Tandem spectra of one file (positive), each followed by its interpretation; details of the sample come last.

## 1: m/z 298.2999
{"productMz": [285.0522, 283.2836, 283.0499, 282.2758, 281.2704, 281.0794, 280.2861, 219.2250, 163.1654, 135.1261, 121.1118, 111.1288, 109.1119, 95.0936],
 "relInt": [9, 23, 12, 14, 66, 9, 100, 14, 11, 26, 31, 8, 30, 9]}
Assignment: Unassigned. tR 11.6 min.

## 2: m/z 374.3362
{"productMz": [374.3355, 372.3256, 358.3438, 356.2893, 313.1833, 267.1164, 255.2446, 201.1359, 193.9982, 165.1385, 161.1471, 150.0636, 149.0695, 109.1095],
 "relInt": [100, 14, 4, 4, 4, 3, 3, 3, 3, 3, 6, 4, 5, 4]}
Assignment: No confident match or formula. tR 12.1 min.

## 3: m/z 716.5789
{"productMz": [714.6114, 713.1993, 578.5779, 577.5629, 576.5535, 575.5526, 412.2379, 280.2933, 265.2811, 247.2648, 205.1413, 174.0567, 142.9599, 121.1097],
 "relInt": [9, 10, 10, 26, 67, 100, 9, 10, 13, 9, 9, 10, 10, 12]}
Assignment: No confident match or formula. tR 18.7 min.

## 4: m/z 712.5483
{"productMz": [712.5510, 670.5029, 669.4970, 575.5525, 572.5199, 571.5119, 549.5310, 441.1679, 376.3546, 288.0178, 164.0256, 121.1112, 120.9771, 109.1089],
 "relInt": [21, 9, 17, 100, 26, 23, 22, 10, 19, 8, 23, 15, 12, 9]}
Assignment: Formula candidates: C44H74NO6+, score 0.18. tR 19.0 min.

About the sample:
Organism listed for the study: Colostethus panamansis
Acquired on: maXis
Extract: ethyl acetate
Setting: dorsal skin
Medium: R2A broth
Project: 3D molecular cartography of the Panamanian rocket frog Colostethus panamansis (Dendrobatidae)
